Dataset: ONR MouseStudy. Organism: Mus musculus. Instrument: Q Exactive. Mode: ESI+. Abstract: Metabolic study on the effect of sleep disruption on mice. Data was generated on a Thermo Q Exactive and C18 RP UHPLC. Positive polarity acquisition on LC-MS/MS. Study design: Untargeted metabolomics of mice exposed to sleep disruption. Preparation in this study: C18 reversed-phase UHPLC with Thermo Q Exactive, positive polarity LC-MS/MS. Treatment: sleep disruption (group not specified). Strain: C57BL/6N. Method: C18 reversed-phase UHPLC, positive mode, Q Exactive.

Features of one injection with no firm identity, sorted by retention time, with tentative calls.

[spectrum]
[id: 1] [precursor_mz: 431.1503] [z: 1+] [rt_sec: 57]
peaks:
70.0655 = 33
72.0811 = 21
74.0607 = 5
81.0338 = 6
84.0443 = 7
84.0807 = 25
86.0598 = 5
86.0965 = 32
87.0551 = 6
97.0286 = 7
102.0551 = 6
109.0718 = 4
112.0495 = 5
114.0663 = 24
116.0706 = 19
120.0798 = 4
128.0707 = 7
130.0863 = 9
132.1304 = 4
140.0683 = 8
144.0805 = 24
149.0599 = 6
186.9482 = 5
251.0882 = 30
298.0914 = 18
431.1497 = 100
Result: Precursor loses C6H12O6 to 251.0882. Fragments with one fitting formula: 144.0805 C10H10N+, 116.0706 C5H10NO2+, 112.0495 C4H6N3O+, 102.0551 C4H8NO2+, 87.0551 C3H7N2O+, 86.0965 C5H12N+, 86.0598 C4H8NO+, 84.0807 C5H10N+, 84.0443 C4H6NO+, 81.0338 C5H5O+, 74.0607 C3H8NO+, 72.0811 C4H10N+, 70.0655 C4H8N+.

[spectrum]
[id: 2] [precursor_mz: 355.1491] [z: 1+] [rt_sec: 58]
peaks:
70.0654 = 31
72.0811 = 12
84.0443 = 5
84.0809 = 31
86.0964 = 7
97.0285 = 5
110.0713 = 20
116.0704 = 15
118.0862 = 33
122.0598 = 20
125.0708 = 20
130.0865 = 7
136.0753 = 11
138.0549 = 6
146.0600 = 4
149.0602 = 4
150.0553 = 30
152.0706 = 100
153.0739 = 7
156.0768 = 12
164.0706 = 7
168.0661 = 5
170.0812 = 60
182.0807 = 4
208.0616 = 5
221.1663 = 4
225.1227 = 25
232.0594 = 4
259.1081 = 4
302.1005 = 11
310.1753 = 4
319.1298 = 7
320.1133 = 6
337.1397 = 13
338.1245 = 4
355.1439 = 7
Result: Likely formula C16H22N2O7 ([M+H]+, ion C16H23N2O7+).
Peak assignments: 70.0654 C4H8N+ | 72.0811 C4H10N+ | 84.0443 C4H6NO+ | 84.0809 C5H10N+ | 86.0964 C5H12N+ | 97.0285 C5H5O2+ | 116.0704 C5H10NO2+ | 118.0862 C5H12NO2+ | 122.0598 C7H8NO+ | 125.0708 C6H9N2O+ | 130.0865 C6H12NO2+ | 136.0753 C8H10NO+ | 138.0549 C7H8NO2+ | 150.0553 C8H8NO2+ | 152.0706 C8H10NO2+ | 164.0706 C9H10NO2+ (loss of C7H13NO5) | 168.0661 C8H10NO3+ (loss of C8H13NO4) | 170.0812 C8H12NO3+ (loss of C8H11NO4) | 182.0807 C9H12NO3+ (loss of C7H11NO4) | 208.0616 C10H10NO4+ (loss of C6H13NO3) | 225.1227 C11H17N2O3+ (loss of C5H6O4) | 259.1081 C14H15N2O3+ (loss of C2H8O4) | 302.1005 C16H16NO5+ (loss of 2 H2O + NH3) | 319.1298 C16H19N2O5+ (loss of 2 H2O) | 320.1133 C16H18NO6+ (loss of H2O + NH3) | 337.1397 C16H21N2O6+ (loss of H2O)

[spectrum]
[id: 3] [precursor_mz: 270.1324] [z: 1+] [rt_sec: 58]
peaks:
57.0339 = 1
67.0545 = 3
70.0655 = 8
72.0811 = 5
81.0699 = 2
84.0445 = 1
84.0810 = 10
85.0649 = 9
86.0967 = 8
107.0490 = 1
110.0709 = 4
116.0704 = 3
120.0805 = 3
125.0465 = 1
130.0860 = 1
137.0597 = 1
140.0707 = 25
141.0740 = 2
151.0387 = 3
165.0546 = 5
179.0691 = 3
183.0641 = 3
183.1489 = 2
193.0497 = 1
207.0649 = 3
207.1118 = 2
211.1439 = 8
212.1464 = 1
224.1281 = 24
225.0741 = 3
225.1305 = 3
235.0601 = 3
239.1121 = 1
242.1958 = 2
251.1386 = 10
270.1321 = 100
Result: Best ion formula, uncertain: C11H21NNaO5+. This ion alone may not settle the call.
Peak assignments: 57.0339 C3H5O+ | 67.0545 C5H7+ | 70.0655 C4H8N+ | 72.0811 C4H10N+ (loss of C7H11NaO5) | 81.0699 C6H9+ (loss of C5H12NNaO5) | 84.0445 C4H6NO+ (loss of C7H15NaO4) | 84.0810 C5H10N+ (loss of C6H11NaO5) | 85.0649 C5H9O+ (loss of C6H12NNaO4) | 86.0967 C5H12N+ (loss of C6H9NaO5) | 107.0490 C7H7O+ (loss of C4H14NNaO4) | 116.0704 C5H10NO2+ (loss of C6H11NaO3) | 120.0805 C8H10N+ (loss of C3H11NaO5) | 130.0860 C6H12NO2+ (loss of C5H9NaO3) | 137.0597 C8H9O2+ (loss of C3H12NNaO3) | 140.0707 C7H10NO2+ (loss of C4H11NaO3) | 151.0387 C8H7O3+ (loss of C3H14NNaO2) | 165.0546 C9H9O3+ (loss of C2H12NNaO2) | 179.0691 C10H11O3+ (loss of CH10NNaO2) | 183.0641 C9H11O4+ (loss of C2H10NNaO) | 225.0741 C9H14NaO5+ (loss of C2H7N) | 270.1321 precursor

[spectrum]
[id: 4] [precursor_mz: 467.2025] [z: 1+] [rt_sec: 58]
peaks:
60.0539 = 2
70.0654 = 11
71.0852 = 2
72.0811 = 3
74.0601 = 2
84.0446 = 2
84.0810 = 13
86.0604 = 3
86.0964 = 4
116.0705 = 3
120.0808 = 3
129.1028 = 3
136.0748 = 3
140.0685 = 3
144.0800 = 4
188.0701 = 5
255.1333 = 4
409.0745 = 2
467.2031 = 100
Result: Fragments with one fitting formula: 144.0800 C10H10N+, 129.1028 C6H13N2O+, 120.0808 C8H10N+, 116.0705 C5H10NO2+, 86.0964 C5H12N+, 86.0604 C4H8NO+, 84.0810 C5H10N+, 84.0446 C4H6NO+, 74.0601 C3H8NO+, 72.0811 C4H10N+, 71.0852 C5H11+, 70.0654 C4H8N+. Tentative formulas, best first: C22H31N2O9+ (86% of fragment height).

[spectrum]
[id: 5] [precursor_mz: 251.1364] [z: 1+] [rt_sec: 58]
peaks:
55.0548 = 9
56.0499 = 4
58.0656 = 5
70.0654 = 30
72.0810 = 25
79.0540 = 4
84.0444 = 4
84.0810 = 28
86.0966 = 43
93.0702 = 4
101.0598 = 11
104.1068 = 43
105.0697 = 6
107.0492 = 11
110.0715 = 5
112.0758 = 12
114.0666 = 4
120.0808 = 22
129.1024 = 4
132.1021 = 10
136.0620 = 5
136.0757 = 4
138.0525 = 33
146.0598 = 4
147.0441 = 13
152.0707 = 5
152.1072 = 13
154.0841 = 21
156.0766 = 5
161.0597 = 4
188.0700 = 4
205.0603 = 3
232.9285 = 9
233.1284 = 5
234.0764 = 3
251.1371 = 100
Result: Likely formula C11H20N2O3 ([M+Na]+, ion C11H20N2NaO3+). Likely class: Carboxylic acids and derivatives. A better scan would help confirm this.
Peak assignments: 55.0548 C4H7+ (loss of C7H13N2NaO3) | 56.0499 C3H6N+ (loss of C8H14NNaO3) | 58.0656 C3H8N+ (loss of C8H12NNaO3) | 70.0654 C4H8N+ (loss of C7H12NNaO3) | 72.0810 C4H10N+ (loss of C7H10NNaO3) | 79.0540 C6H7+ (loss of C5H13N2NaO3) | 84.0444 C4H6NO+ (loss of C7H14NNaO2) | 84.0810 C5H10N+ (loss of C6H10NNaO3) | 86.0966 C5H12N+ (loss of C6H8NNaO3) | 93.0702 C7H9+ (loss of C4H11N2NaO3) | 101.0598 C5H9O2+ (loss of C6H11N2NaO) | 104.1068 C5H14NO+ (loss of C6H6NNaO2) | 105.0697 C8H9+ (loss of C3H11N2NaO3) | 107.0492 C7H7O+ (loss of C4H13N2NaO2) | 112.0758 C6H10NO+ (loss of C5H10NNaO2) | 120.0808 C8H10N+ (loss of C3H10NNaO3) | 129.1024 C6H13N2O+ (loss of C5H7NaO2) | 132.1021 C6H14NO2+ (loss of C5H6NNaO) | 136.0757 C8H10NO+ (loss of C3H10NNaO2) | 138.0525 C5H9NNaO2+ (loss of C6H11NO) | 146.0598 C9H8NO+ (loss of C2H12NNaO2) | 152.0707 C8H10NO2+ (loss of C3H10NNaO) | 152.1072 C9H14NO+ (loss of C2H6NNaO2) | 154.0841 C6H13NNaO2+ (loss of C5H7NO) | 251.1371 precursor

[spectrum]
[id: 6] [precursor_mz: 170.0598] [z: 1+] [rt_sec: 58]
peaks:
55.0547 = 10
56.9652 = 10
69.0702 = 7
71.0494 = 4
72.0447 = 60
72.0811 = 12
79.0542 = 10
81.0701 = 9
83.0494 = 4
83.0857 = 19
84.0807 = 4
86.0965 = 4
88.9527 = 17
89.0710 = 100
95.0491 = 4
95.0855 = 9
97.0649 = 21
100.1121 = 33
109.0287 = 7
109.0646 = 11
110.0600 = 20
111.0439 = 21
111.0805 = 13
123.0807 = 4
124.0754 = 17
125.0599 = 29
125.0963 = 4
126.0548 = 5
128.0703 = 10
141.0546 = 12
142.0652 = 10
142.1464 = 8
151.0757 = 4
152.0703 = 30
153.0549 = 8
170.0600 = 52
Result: Composition C11H8NO+; not identified further. This ion alone may not settle the call. Some main peaks are unassigned, so the spectrum may be mixed.

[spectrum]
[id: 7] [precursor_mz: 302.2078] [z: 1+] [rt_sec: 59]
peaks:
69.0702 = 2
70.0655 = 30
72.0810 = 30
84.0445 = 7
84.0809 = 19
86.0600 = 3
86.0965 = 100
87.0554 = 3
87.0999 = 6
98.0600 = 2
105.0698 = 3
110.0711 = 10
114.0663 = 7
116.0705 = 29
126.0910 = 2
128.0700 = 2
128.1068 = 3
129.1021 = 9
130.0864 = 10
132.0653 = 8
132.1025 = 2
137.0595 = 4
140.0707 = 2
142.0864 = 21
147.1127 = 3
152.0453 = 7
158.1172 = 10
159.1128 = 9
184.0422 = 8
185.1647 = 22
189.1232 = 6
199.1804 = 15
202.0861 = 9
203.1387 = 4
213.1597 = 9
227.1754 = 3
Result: Likely formula C14H27N3O4 ([M+H]+, ion C14H28N3O4+).
Peak assignments: 70.0655 C4H8N+ | 72.0810 C4H10N+ | 84.0445 C4H6NO+ | 84.0809 C5H10N+ | 86.0965 C5H12N+ | 110.0711 C5H8N3+ (loss of C9H20O4) | 114.0663 C4H8N3O+ (loss of C10H20O3) | 116.0705 C5H10NO2+ (loss of C9H18N2O2) | 129.1021 C6H13N2O+ (loss of C8H15NO3) | 130.0864 C6H12NO2+ (loss of C8H16N2O2) | 132.0653 C5H10NO3+ (loss of C9H18N2O) | 142.0864 C7H12NO2+ (loss of C7H16N2O2) | 152.0453 C6H6N3O2+ (loss of C8H22O2) | 158.1172 C8H16NO2+ (loss of C6H12N2O2) | 159.1128 C7H15N2O2+ (loss of C7H13NO2) | 185.1647 C10H21N2O+ (loss of C4H7NO3) | 189.1232 C8H17N2O3+ (loss of C6H11NO) | 199.1804 C11H23N2O+ (loss of C3H5NO3) | 213.1597 C11H21N2O2+ (loss of C3H7NO2)

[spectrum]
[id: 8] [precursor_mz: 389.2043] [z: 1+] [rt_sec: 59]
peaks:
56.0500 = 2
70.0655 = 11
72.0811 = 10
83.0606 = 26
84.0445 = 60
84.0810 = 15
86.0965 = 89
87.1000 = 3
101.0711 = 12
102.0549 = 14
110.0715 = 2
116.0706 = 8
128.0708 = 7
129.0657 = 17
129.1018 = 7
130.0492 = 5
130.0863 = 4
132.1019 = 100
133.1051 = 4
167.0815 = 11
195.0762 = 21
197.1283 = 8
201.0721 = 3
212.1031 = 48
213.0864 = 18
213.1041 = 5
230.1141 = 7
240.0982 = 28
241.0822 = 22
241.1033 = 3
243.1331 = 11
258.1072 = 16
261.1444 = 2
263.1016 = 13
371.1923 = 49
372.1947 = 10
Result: Likely formula C16H28N4O7 ([M+H]+, ion C16H29N4O7+). A better scan would help confirm this.
Peak assignments: 70.0655 C4H8N+ | 72.0811 C4H10N+ | 83.0606 C4H7N2+ | 84.0445 C4H6NO+ | 84.0810 C5H10N+ | 86.0965 C5H12N+ | 101.0711 C4H9N2O+ | 102.0549 C4H8NO2+ | 116.0706 C5H10NO2+ | 128.0708 C6H10NO2+ | 129.0657 C5H9N2O2+ | 129.1018 C6H13N2O+ | 130.0492 C5H8NO3+ | 132.1019 C6H14NO2+ | 167.0815 C8H11N2O2+ | 195.0762 C9H11N2O3+ (loss of C7H18N2O4) | 197.1283 C10H17N2O2+ (loss of C6H12N2O5) | 212.1031 C9H14N3O3+ (loss of C7H15NO4) | 213.0864 C9H13N2O4+ (loss of C7H16N2O3) | 230.1141 C9H16N3O4+ (loss of C7H13NO3) | 240.0982 C10H14N3O4+ (loss of C6H15NO3) | 241.0822 C10H13N2O5+ (loss of C6H16N2O2) | 243.1331 C11H19N2O4+ (loss of C5H10N2O3) | 258.1072 C10H16N3O5+ (loss of C6H13NO2) | 263.1016 C13H15N2O4+ (loss of C3H14N2O3) | 371.1923 C16H27N4O6+ (loss of H2O)

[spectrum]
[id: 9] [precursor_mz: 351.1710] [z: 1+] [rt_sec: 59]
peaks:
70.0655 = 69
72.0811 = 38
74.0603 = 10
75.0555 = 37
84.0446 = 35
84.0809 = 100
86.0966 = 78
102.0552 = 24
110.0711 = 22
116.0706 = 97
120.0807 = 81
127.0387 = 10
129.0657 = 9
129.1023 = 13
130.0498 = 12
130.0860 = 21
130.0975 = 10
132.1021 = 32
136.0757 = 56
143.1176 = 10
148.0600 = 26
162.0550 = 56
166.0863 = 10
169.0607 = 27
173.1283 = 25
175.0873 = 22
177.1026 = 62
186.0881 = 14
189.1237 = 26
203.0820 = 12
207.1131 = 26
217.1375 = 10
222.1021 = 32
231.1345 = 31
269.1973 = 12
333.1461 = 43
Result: Fragments with one fitting formula: 169.0607 C7H9N2O3+, 130.0498 C5H8NO3+, 129.0657 C5H9N2O2+, 120.0807 C8H10N+, 116.0706 C5H10NO2+, 110.0711 C5H8N3+, 102.0552 C4H8NO2+, 86.0966 C5H12N+, 84.0809 C5H10N+, 84.0446 C4H6NO+, 75.0555 C2H7N2O+, 74.0603 C3H8NO+, 72.0811 C4H10N+, 70.0655 C4H8N+. Tentative formulas, best first: C18H24FN2O4+ (95% of fragment height).

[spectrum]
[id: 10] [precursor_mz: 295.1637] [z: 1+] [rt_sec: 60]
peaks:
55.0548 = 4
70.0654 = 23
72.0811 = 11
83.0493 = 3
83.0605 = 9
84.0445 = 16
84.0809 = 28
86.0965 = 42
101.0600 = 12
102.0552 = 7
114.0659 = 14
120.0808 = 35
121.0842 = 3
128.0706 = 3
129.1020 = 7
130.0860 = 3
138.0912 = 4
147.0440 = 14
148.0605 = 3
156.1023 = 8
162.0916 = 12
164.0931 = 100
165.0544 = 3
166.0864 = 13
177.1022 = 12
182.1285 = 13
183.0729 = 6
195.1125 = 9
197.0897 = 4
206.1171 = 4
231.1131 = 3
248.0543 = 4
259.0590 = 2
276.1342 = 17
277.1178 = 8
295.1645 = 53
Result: Composition C15H23N2O4+; not identified further. A better scan would help confirm this.
Peak assignments: 55.0548 C4H7+ | 70.0654 C4H8N+ | 72.0811 C4H10N+ | 83.0605 C4H7N2+ | 84.0445 C4H6NO+ | 84.0809 C5H10N+ | 86.0965 C5H12N+ | 101.0600 C5H9O2+ (loss of C10H14N2O2) | 102.0552 C4H8NO2+ (loss of C11H15NO2) | 120.0808 C8H10N+ (loss of C7H13NO4) | 129.1020 C6H13N2O+ (loss of C9H10O3) | 147.0440 C9H7O2+ (loss of C6H16N2O2) | 156.1023 C8H14NO2+ (loss of C7H9NO2) | 162.0916 C10H12NO+ (loss of C5H11NO3) | 166.0864 C9H12NO2+ (loss of C6H11NO2) | 177.1022 C10H13N2O+ (loss of C5H10O3) | 195.1125 C10H15N2O2+ (loss of C5H8O2) | 206.1171 C12H16NO2+ (loss of C3H7NO2) | 295.1645 precursor

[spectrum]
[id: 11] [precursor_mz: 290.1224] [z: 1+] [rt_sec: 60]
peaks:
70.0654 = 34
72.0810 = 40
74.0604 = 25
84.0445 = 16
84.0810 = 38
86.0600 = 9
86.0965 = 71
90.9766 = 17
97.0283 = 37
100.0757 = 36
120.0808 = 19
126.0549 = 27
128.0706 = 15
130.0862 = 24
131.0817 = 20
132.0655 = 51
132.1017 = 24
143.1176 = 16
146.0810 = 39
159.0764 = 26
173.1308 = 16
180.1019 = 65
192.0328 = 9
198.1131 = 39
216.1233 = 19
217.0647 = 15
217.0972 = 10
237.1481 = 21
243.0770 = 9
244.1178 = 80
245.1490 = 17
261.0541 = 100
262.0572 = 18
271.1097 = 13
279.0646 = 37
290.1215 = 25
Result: Likely formula C12H19NO7 ([M+H]+, ion C12H20NO7+). A better scan would help confirm this.
Peak assignments: 70.0654 C4H8N+ | 72.0810 C4H10N+ | 74.0604 C3H8NO+ | 84.0445 C4H6NO+ | 84.0810 C5H10N+ | 86.0600 C4H8NO+ | 86.0965 C5H12N+ | 97.0283 C5H5O2+ (loss of C7H15NO5) | 100.0757 C5H10NO+ (loss of C7H10O6) | 120.0808 C8H10N+ (loss of C4H10O7) | 126.0549 C6H8NO2+ (loss of C6H12O5) | 128.0706 C6H10NO2+ (loss of C6H10O5) | 130.0862 C6H12NO2+ (loss of C6H8O5) | 132.0655 C5H10NO3+ (loss of C7H10O4) | 132.1017 C6H14NO2+ (loss of C6H6O5) | 146.0810 C6H12NO3+ (loss of C6H8O4) | 180.1019 C10H14NO2+ (loss of C2H6O5) | 198.1131 C10H16NO3+ (loss of C2H4O4) | 216.1233 C10H18NO4+ (loss of C2H2O3) | 244.1178 C11H18NO5+ (loss of CH2O2) | 290.1215 precursor

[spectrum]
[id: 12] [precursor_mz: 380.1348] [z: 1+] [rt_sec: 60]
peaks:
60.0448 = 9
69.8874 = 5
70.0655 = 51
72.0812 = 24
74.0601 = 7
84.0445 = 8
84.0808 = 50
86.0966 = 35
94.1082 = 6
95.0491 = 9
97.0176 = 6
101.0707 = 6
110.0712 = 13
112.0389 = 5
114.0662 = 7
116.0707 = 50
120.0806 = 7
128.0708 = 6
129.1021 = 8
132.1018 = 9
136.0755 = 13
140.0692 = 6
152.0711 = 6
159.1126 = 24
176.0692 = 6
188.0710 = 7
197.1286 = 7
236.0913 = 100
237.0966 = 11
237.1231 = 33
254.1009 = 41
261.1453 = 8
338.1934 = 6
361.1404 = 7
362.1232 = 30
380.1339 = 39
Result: Best ion formula, uncertain: C18H22NO8+. A better scan would help confirm this.
Peak assignments: 60.0448 C2H6NO+ | 70.0655 C4H8N+ | 72.0812 C4H10N+ | 74.0601 C3H8NO+ | 84.0445 C4H6NO+ | 84.0808 C5H10N+ | 86.0966 C5H12N+ | 95.0491 C6H7O+ | 112.0389 C5H6NO2+ | 116.0707 C5H10NO2+ | 120.0806 C8H10N+ | 128.0708 C6H10NO2+ | 132.1018 C6H14NO2+ | 136.0755 C8H10NO+ | 152.0711 C8H10NO2+ | 188.0710 C11H10NO2+ (loss of C7H12O6) | 236.0913 C12H14NO4+ (loss of C6H8O4) | 254.1009 C12H16NO5+ (loss of C6H6O3) | 362.1232 C18H20NO7+ (loss of H2O) | 380.1339 precursor

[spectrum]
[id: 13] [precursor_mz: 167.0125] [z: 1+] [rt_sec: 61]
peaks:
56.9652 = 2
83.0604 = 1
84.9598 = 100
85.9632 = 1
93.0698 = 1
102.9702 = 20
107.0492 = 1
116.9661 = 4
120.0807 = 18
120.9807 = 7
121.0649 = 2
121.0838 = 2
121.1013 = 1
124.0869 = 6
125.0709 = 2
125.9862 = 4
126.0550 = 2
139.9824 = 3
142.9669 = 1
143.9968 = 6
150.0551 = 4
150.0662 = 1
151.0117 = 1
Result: Reads as calcium adduct ion (CaC5H7N2O2+).

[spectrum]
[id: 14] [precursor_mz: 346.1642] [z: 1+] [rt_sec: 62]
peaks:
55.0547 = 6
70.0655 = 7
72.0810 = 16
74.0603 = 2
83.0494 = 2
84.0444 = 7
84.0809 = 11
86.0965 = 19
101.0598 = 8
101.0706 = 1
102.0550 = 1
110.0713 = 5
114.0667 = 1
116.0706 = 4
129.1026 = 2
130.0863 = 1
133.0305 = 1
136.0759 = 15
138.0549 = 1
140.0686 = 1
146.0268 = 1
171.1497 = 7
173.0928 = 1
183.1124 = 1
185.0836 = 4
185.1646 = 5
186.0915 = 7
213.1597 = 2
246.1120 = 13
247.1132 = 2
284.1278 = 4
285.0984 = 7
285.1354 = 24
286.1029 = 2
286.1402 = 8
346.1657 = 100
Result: Fragments with one fitting formula: 171.1497 C9H19N2O+, 129.1026 C6H13N2O+, 116.0706 C5H10NO2+, 86.0965 C5H12N+, 84.0809 C5H10N+, 84.0444 C4H6NO+, 83.0494 C5H7O+, 74.0603 C3H8NO+, 72.0810 C4H10N+, 70.0655 C4H8N+, 55.0547 C4H7+.

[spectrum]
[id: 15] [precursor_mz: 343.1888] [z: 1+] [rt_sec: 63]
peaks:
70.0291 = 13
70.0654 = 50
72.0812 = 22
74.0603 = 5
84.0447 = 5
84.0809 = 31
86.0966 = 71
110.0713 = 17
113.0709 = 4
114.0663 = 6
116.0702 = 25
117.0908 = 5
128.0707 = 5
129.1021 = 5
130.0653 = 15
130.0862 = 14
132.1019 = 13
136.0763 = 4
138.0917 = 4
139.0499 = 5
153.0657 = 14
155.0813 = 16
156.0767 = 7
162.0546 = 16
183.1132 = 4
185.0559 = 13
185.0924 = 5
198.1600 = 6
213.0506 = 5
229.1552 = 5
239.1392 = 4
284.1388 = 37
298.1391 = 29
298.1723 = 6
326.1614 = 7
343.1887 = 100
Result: Likely formula C17H22N6O2 ([M+H]+, ion C17H23N6O2+). A better scan would help confirm this.
Candidates for C17H22N6O2 [M+H]+, with the chance of each: NC(N)=NCCCC1NC(=O)C(Cc2c[nH]c3ccccc23)NC1=O 0.40 | not listed 0.60
Peak assignments: 70.0291 C3H4NO+ | 70.0654 C4H8N+ | 72.0812 C4H10N+ | 74.0603 C3H8NO+ | 84.0447 C4H6NO+ | 84.0809 C5H10N+ | 86.0966 C5H12N+ | 110.0713 C5H8N3+ | 113.0709 C5H9N2O+ | 114.0663 C4H8N3O+ | 116.0702 C5H10NO2+ | 117.0908 C6H13O2+ | 128.0707 C6H10NO2+ | 129.1021 C6H13N2O+ | 130.0653 C9H8N+ | 130.0862 C6H12NO2+ | 132.1019 C6H14NO2+ | 136.0763 C8H10NO+ | 138.0917 C8H12NO+ | 139.0499 C6H7N2O2+ | 153.0657 C7H9N2O2+ (loss of C10H14N4) | 155.0813 C7H11N2O2+ (loss of C10H12N4) | 156.0767 C6H10N3O2+ (loss of C11H13N3) | 162.0546 C9H8NO2+ (loss of C8H15N5) | 183.1132 C9H15N2O2+ (loss of C8H8N4) | 185.0559 C8H5N6+ (loss of C9H18O2) | 213.0506 C9H5N6O+ (loss of C8H18O) | 284.1388 C16H18N3O2+ (loss of CH5N3) | 326.1614 C17H20N5O2+ (loss of NH3) | 343.1887 precursor

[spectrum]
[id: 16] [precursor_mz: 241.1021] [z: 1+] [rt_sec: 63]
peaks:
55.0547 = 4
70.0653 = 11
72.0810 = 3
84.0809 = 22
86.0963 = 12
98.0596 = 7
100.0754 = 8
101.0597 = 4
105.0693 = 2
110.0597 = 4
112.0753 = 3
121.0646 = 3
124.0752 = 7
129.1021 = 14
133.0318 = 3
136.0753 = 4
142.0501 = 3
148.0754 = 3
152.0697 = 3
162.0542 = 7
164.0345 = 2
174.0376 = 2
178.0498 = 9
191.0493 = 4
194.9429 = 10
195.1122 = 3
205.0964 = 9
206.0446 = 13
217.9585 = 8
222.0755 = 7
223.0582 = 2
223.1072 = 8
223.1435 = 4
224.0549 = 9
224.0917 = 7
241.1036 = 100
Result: Fragments with one fitting formula: 105.0693 C8H9+, 86.0963 C5H12N+, 84.0809 C5H10N+, 72.0810 C4H10N+, 70.0653 C4H8N+, 55.0547 C4H7+.
